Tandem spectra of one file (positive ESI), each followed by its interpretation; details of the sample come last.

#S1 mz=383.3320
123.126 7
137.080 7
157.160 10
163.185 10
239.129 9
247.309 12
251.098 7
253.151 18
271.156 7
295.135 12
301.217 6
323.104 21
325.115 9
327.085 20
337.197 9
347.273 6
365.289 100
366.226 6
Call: Ion formula probably C27H43O+. A better scan would help confirm this. RT = 32.5 min

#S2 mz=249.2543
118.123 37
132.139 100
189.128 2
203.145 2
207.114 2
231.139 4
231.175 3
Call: By mass alone: 132.139 C7H18NO+, 118.123 C6H16NO+. RT = 31.5 min

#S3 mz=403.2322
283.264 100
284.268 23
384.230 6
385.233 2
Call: Ion formula probably C20H35O8+. A better scan would help confirm this. Confidence 0.66. RT = 31.8 min

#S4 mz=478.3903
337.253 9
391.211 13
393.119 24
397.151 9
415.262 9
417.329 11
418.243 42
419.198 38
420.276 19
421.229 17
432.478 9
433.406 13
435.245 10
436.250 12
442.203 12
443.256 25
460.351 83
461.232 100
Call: Ion formula probably C29H52NO4+. RT = 32.4 min

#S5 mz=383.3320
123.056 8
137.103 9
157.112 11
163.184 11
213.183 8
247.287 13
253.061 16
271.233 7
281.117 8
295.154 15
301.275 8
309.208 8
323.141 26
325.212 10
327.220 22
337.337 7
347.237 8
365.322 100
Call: Ion formula probably C27H43O+. RT = 32.3 min

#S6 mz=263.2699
104.993 7
132.139 100 C7H18NO+
146.155 2
Call: Ion formula probably C14H35N2O2+. Confidence 0.74. RT = 31.9 min

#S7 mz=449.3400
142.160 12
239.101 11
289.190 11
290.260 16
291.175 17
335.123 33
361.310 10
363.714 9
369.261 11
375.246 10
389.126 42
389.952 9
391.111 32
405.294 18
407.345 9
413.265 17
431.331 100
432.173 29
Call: Ion formula probably C26H45N2O4+. A better scan would help confirm this. RT = 32.2 min

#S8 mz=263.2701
104.993 8
132.139 100 C7H18NO+
Call: Ion formula probably C14H35N2O2+. Confidence 0.74. RT = 32.0 min

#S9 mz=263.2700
104.993 8
132.139 100 C7H18NO+
Call: Ion formula probably C14H35N2O2+. Confidence 0.74. RT = 32.2 min

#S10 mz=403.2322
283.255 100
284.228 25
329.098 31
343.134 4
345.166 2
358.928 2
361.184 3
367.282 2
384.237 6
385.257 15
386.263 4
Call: Ion formula probably C20H35O8+. A better scan would help confirm this. Some main peaks are unassigned, so the spectrum may be mixed. RT = 31.8 min

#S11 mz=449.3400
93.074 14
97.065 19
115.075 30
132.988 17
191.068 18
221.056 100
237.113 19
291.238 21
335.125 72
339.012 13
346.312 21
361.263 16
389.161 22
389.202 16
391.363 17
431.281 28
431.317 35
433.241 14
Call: Ion formula probably C26H45N2O4+. A better scan would help confirm this. RT = 32.5 min

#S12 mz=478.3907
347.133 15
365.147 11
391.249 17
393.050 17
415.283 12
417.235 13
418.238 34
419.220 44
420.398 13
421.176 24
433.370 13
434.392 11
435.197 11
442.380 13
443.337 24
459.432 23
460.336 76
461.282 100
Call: Ion formula probably C29H52NO4+. A better scan would help confirm this. RT = 32.1 min

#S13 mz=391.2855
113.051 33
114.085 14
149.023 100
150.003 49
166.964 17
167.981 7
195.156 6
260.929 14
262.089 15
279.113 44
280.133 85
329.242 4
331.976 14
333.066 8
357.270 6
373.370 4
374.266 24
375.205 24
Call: Ion formula probably C24H39O4+. Some main peaks are unassigned, so the spectrum may be mixed. RT = 32.0 min

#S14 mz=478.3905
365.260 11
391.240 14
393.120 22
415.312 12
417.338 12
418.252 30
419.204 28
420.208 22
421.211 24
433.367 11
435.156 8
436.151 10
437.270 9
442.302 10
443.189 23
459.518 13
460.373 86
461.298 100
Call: Ion formula probably C29H52NO4+. RT = 31.9 min

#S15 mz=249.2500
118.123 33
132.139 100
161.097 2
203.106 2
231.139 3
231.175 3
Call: Unknown. RT = 32.3 min

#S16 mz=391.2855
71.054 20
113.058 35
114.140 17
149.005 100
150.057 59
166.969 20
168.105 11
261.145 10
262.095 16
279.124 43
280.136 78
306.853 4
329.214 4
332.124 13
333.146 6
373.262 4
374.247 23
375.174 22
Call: Ion formula probably C24H39O4+. Some main peaks are unassigned, so the spectrum may be mixed. RT = 32.5 min

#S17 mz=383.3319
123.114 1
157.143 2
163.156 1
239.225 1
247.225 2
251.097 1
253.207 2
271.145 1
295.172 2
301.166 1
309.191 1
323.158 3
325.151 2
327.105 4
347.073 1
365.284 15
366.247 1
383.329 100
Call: By mass alone: 163.156 C6H19N4O+. RT = 31.7 min

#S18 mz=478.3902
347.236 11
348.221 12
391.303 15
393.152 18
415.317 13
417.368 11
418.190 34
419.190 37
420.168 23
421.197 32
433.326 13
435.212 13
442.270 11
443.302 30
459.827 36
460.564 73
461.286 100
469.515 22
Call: Ion formula probably C29H52NO4+. A better scan would help confirm this. RT = 31.5 min

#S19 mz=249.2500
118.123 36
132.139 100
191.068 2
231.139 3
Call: No confident match or formula. RT = 31.8 min

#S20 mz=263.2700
104.993 8
132.139 100 C7H18NO+
Call: Ion formula probably C14H35N2O2+. Confidence 0.74. RT = 32.4 min

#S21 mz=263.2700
104.993 8
132.139 100 C7H18NO+
146.155 2
Call: Ion formula probably C14H35N2O2+. Confidence 0.74. RT = 31.6 min

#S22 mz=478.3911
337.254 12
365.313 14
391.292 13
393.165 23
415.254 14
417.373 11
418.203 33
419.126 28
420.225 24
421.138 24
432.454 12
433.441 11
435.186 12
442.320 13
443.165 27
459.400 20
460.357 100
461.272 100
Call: Ion formula probably C29H52NO4+. A better scan would help confirm this. RT = 31.8 min

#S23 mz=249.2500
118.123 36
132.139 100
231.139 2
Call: Unassigned. RT = 32.0 min

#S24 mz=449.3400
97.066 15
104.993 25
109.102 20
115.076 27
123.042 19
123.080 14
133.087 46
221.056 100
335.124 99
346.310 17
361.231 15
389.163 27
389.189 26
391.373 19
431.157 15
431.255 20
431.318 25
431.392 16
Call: Ion formula probably C26H45N2O4+. A better scan would help confirm this. RT = 32.2 min

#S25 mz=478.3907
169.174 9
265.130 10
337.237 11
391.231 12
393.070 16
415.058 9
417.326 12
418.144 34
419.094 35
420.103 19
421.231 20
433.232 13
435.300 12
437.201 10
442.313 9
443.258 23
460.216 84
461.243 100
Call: Ion formula probably C29H52NO4+. A better scan would help confirm this. RT = 32.6 min

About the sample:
MS platform: LTQ Velos ETD
Run type: pooled QC
Method: LC-MS/MS lipidomics, positive mode
Project: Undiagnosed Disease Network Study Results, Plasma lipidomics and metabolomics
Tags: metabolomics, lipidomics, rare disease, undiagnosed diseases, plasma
